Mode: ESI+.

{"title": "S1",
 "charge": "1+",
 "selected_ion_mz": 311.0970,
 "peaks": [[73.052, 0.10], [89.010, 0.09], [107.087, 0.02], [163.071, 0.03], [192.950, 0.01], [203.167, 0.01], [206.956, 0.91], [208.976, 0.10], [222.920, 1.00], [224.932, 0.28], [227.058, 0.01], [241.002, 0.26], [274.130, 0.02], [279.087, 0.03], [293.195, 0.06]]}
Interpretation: Reads as siloxane background ion. This scan alone may not settle the call. (p = 0.93). Observed at 8.2 min.

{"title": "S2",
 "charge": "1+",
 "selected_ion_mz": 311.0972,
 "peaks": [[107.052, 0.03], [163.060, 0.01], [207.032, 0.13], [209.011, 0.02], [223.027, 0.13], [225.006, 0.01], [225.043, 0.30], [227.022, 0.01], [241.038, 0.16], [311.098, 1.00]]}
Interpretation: Reads as siloxane background ion. (p = 0.95). Observed at 8.4 min.

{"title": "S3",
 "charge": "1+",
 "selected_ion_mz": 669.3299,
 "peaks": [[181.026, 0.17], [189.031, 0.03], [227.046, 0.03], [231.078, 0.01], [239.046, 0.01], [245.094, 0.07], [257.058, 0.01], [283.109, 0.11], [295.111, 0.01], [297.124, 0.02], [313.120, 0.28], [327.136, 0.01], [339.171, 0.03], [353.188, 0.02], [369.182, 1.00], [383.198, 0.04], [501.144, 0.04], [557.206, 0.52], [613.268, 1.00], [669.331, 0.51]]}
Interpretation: Losses from the precursor: C4H8 to 613.268. Ranked ion formulas (unconfirmed): C34H55O9P2+ (score 0.18, explains 100%). Observed at 8.3 min.

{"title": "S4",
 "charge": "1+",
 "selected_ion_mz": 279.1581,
 "peaks": [[95.085, 0.12, "C7H11+"], [99.081, 0.01], [106.077, 0.01], [107.086, 0.02], [109.101, 0.07, "C8H13+"], [121.101, 0.02], [123.117, 0.08, "C9H15+"], [133.102, 0.02], [135.117, 0.02], [137.098, 0.01], [137.132, 0.08, "C10H17+"], [139.110, 0.02], [149.023, 1.00, "C8H5O3+"], [149.134, 0.02], [151.148, 0.02], [173.132, 0.03], [177.128, 0.02], [187.148, 0.02], [191.027, 0.01], [191.143, 0.01], [195.138, 0.03], [197.994, 0.01], [209.154, 0.04, "C13H21O2+ (C3H2O2 lost)"], [223.170, 0.03], [243.212, 0.04], [261.222, 0.06]]}
Interpretation: C16H23O4+; most likely C16H22O4 as [M+H]+. No structure assigned. Class: Benzene and substituted derivatives. (p = 0.99). Observed at 8.3 min.
Structure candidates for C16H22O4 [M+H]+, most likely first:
Dibutyl phthalate, CCCCOC(=O)c1ccccc1C(=O)OCCCC, p=0.30
Diisobutyl phthalate, CC(C)COC(=O)c1ccccc1C(=O)OCC(C)C, p=0.10
MEHP, CCCCC(CC)COC(=O)c1ccccc1C(=O)O, p=0.04
something else, p=0.56

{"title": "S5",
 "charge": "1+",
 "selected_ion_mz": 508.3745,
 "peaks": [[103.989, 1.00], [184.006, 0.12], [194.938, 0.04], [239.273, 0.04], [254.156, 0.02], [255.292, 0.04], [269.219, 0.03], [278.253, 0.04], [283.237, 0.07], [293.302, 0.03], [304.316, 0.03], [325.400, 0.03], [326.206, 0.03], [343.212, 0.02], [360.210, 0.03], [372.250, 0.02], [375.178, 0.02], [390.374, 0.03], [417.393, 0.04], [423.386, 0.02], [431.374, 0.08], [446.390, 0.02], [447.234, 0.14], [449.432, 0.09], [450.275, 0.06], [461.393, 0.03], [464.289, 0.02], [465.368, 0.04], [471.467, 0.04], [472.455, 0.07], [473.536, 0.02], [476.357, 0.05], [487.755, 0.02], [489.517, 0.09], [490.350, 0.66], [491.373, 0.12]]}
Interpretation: Best ion formula, uncertain: C26H55NO6P+. (p = 0.54). Observed at 8.6 min.

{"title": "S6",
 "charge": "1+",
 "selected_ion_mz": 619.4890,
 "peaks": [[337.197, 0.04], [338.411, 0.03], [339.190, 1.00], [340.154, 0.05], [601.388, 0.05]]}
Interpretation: Best ion formula, uncertain: C36H68NaO6+. This scan alone may not settle the call. Observed at 8.5 min.

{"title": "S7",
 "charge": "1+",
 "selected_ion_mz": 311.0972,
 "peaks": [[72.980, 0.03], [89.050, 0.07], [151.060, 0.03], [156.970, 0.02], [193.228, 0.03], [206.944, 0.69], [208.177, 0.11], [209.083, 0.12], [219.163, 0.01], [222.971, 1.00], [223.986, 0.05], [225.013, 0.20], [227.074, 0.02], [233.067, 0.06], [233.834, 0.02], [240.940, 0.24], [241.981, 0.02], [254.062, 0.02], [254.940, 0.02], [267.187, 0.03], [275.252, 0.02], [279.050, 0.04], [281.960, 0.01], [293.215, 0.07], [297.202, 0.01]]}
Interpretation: Reads as siloxane background ion. This scan alone may not settle the call. (p = 0.93). Observed at 8.4 min.

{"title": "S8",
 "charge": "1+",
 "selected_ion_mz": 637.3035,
 "peaks": [[147.117, 0.01], [239.046, 0.01], [295.109, 0.01], [337.023, 0.06, "C11H15O8P2+"], [393.086, 0.16, "C15H23O8P2+"], [469.117, 0.04], [525.179, 0.34, "C25H35O8P2+"], [581.242, 1.00, "C29H43O8P2+ (C4H8 lost)"], [637.305, 0.14, "C33H51O8P2+ precursor"]]}
Interpretation: Best ion formula, uncertain: C33H51O8P2+. This ion alone may not settle the call. (p = 0.73). Observed at 8.1 min.

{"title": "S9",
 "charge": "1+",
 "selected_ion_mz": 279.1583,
 "peaks": [[93.069, 0.01], [95.085, 0.13, "C7H11+"], [105.911, 0.02], [109.101, 0.08, "C8H13+"], [121.101, 0.03], [123.116, 0.07, "C9H15+"], [133.102, 0.02], [135.116, 0.02], [137.096, 0.02], [137.132, 0.08, "C10H17+"], [147.117, 0.02], [149.023, 1.00, "C8H5O3+"], [149.133, 0.03], [151.148, 0.03], [173.133, 0.03], [177.128, 0.02], [181.124, 0.02], [187.148, 0.02], [191.139, 0.02], [209.154, 0.04], [223.169, 0.02], [259.143, 0.02], [261.221, 0.06], [262.954, 0.01]]}
Interpretation: C16H23O4+; most likely C16H22O4 as [M+H]+. No structure assigned. Class: Benzene and substituted derivatives. (p = 0.95). Observed at 8.4 min.
Structure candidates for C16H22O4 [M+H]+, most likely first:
Dibutyl phthalate, CCCCOC(=O)c1ccccc1C(=O)OCCCC, p=0.30
Diisobutyl phthalate, CC(C)COC(=O)c1ccccc1C(=O)OCC(C)C, p=0.07
MEHP, CCCCC(CC)COC(=O)c1ccccc1C(=O)O, p=0.05
something else, p=0.58

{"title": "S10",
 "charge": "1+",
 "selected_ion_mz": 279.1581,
 "peaks": [[95.085, 0.11, "C7H11+"], [96.066, 0.01], [109.101, 0.07, "C8H13+"], [123.117, 0.07, "C9H15+"], [135.117, 0.03], [137.132, 0.06, "C10H17+"], [149.023, 1.00, "C8H5O3+"], [149.133, 0.02], [151.148, 0.02], [163.148, 0.02], [173.033, 0.01], [173.133, 0.03], [179.207, 0.01], [181.124, 0.02], [191.145, 0.02], [195.137, 0.03], [209.154, 0.04], [223.169, 0.02], [243.767, 0.01], [245.197, 0.01], [245.211, 0.01], [255.150, 0.01], [261.221, 0.04], [279.155, 0.03, "C16H23O4+ precursor"]]}
Interpretation: Tentatively Dibutyl phthalate, CCCCOC(=O)c1ccccc1C(=O)OCCCC or a related isomer (C16H22O4, [M+H]+). Class: Benzene and substituted derivatives. (p = 0.50). Observed at 8.6 min.
Structure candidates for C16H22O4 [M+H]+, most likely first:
Dibutyl phthalate, CCCCOC(=O)c1ccccc1C(=O)OCCCC, p=0.50
Diisobutyl phthalate, CC(C)COC(=O)c1ccccc1C(=O)OCC(C)C, p=0.07
MEHP, CCCCC(CC)COC(=O)c1ccccc1C(=O)O, p=0.05
something else, p=0.38

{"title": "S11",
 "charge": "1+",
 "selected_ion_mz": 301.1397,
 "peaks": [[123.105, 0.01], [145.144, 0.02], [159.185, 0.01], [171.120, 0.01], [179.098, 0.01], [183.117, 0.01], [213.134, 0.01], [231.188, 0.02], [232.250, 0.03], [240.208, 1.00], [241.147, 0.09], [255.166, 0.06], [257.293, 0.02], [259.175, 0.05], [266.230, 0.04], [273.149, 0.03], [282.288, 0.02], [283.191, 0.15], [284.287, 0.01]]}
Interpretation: Composition C16H22NaO4+; not identified further. This ion alone may not settle the call. Observed at 8.6 min.

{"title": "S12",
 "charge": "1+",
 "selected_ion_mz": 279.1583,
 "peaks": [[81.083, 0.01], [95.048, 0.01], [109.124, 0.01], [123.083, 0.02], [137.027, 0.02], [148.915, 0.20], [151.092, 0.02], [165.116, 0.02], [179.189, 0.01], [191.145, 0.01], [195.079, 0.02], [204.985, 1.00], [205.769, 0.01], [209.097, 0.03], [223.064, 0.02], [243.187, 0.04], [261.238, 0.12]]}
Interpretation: Composition C16H23O4+; not identified further. This scan alone may not settle the call. Much of the strong signal is not assigned to this ion. Observed at 8.4 min.

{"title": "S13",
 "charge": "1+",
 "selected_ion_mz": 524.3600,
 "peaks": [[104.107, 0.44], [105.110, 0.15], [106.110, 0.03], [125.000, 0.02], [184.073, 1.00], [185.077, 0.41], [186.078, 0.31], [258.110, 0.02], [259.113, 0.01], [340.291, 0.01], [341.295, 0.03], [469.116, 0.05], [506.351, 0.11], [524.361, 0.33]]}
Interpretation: Composition C26H53NO7P+; not identified further. What was isolated is the M+2 isotope of that ion. (p = 0.97). Observed at 7.9 min.

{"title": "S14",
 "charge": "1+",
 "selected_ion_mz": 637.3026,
 "peaks": [[147.117, 0.01], [295.110, 0.01], [337.023, 0.06, "C11H15O8P2+"], [393.086, 0.16, "C15H23O8P2+"], [469.116, 0.03], [525.179, 0.34, "C25H35O8P2+"], [581.242, 1.00, "C29H43O8P2+ (C4H8 lost)"], [637.305, 0.15, "C33H51O8P2+ precursor"]]}
Interpretation: Best ion formula, uncertain: C33H51O8P2+. This ion alone may not settle the call. (p = 0.73). Observed at 7.9 min.

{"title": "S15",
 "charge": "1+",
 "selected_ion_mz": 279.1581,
 "peaks": [[93.070, 0.02], [95.085, 0.15, "C7H11+"], [107.053, 0.02], [107.085, 0.02], [109.101, 0.08, "C8H13+"], [121.101, 0.04, "C9H13+"], [123.117, 0.08, "C9H15+"], [135.117, 0.04], [137.133, 0.07, "C10H17+"], [149.023, 1.00, "C8H5O3+"], [149.132, 0.03], [151.147, 0.04], [159.117, 0.03], [163.147, 0.02], [173.133, 0.03], [179.041, 0.01], [191.142, 0.02], [209.155, 0.02], [224.111, 0.02], [261.220, 0.05]]}
Interpretation: C16H23O4+; most likely C16H22O4 as [M+H]+. No structure assigned. Class: Benzene and substituted derivatives. (p = 0.95). Observed at 8.0 min.
Structure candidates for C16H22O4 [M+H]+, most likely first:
Dibutyl phthalate, CCCCOC(=O)c1ccccc1C(=O)OCCCC, p=0.30
Diisobutyl phthalate, CC(C)COC(=O)c1ccccc1C(=O)OCC(C)C, p=0.07
MEHP, CCCCC(CC)COC(=O)c1ccccc1C(=O)O, p=0.05
something else, p=0.58

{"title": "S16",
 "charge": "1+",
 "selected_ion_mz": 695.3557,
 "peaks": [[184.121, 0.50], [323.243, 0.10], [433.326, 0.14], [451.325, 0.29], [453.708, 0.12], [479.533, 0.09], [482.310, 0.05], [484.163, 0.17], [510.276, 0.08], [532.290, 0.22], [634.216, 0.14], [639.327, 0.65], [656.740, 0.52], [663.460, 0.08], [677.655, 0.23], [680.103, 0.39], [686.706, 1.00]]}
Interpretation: Best ion formula, uncertain: C35H57N2O8P2+. This ion alone may not settle the call. Observed at 8.0 min.

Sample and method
Species: Homo sapiens
Instrument: LTQ Velos ETD
Study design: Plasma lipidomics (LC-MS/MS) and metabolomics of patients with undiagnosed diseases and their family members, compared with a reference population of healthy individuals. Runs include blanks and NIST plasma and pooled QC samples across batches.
Method: LC-MS/MS lipidomics, positive mode
Clinical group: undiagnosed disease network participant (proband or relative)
Material: blood plasma
Study: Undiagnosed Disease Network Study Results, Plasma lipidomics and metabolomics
